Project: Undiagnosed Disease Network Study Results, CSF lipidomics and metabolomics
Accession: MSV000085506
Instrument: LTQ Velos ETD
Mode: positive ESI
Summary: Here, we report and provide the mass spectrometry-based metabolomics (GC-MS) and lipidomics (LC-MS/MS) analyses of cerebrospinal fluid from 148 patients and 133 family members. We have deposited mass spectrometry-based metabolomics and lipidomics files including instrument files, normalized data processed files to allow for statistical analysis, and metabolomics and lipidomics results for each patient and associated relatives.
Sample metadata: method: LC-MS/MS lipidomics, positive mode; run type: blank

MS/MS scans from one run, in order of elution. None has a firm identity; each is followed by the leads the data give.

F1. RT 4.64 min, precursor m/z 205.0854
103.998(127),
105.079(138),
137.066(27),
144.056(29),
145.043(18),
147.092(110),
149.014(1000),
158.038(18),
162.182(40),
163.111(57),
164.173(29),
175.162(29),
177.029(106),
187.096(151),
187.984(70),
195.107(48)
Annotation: Ion formula probably C12H13O3+. This scan alone may not settle the call. Much of the strong signal is not assigned to this ion.

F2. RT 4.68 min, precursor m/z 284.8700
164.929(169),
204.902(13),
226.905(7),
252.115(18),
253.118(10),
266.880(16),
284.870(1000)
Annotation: Reads as inorganic or metal-containing ion.

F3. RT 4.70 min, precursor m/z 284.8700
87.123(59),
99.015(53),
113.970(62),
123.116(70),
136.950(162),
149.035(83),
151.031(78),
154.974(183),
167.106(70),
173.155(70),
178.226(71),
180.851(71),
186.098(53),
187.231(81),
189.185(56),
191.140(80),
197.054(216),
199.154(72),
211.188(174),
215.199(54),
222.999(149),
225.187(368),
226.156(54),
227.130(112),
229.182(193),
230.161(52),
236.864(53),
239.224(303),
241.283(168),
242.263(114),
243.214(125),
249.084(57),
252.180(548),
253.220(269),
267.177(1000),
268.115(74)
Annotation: Reads as inorganic or metal-containing ion. This scan alone may not settle the call.

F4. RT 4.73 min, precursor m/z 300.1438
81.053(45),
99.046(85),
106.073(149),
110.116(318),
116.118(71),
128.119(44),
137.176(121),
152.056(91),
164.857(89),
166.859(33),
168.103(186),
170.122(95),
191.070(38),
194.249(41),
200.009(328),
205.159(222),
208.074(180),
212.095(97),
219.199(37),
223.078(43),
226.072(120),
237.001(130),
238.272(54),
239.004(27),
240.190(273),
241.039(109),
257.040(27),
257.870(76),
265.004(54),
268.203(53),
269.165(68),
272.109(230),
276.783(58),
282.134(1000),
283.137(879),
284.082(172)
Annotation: Losses from the precursor: H2O to 282.134, C5H8O4 to 168.103. Fragments with one fitting formula: 116.118 C5H14N3+. Formula: undetermined. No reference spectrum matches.

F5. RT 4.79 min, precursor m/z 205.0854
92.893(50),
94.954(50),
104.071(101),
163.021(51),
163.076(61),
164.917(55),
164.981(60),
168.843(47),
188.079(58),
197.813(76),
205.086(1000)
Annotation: Ion formula probably C12H13O3+. This scan alone may not settle the call.

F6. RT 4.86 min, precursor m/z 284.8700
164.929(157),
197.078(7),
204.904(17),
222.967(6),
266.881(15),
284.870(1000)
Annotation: Reads as inorganic or metal-containing ion.

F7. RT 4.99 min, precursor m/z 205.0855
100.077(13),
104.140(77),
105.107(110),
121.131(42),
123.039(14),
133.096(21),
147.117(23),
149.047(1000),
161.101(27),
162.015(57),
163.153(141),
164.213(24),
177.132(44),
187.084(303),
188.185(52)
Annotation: Ion formula probably C12H13O3+. This scan alone may not settle the call. Much of the strong signal is not assigned to this ion.

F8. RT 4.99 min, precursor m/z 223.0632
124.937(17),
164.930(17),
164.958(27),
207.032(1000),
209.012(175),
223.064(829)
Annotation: Reads as siloxane background ion.

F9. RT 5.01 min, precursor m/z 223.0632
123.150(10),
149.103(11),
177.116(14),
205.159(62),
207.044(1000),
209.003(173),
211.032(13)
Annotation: Reads as siloxane background ion. This scan alone may not settle the call.

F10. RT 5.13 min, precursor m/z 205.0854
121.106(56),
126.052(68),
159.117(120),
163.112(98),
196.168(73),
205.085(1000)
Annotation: Ion formula probably C12H13O3+. This scan alone may not settle the call.

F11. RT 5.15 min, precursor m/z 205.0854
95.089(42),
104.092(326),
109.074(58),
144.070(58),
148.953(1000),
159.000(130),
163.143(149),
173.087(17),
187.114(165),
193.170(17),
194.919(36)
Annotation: Ion formula probably C12H13O3+. This scan alone may not settle the call. Much of the strong signal is not assigned to this ion.

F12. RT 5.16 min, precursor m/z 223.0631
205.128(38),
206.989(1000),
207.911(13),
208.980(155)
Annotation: Ion formula probably C11H12ClN2O+. This scan alone may not settle the call. Much of the strong signal is not assigned to this ion.

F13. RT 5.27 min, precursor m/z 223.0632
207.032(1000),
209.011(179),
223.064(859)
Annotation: Ion formula probably C11H12ClN2O+.
Assigned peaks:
- 207.032 C10H8ClN2O+ loss of CH4
- 223.064 C11H12ClN2O+ (precursor)

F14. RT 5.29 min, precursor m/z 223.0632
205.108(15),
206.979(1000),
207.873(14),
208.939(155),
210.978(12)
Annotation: Ion formula probably C11H12ClN2O+. This scan alone may not settle the call. Much of the strong signal is not assigned to this ion.

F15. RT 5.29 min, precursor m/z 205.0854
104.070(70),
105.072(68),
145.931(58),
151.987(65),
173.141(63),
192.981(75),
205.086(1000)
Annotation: Ion formula probably C12H13O3+. This scan alone may not settle the call.

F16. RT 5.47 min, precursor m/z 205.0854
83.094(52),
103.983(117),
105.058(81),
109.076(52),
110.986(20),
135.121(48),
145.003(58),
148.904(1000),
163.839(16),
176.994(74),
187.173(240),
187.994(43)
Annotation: Ion formula probably C12H13O3+. This scan alone may not settle the call. Much of the strong signal is not assigned to this ion.
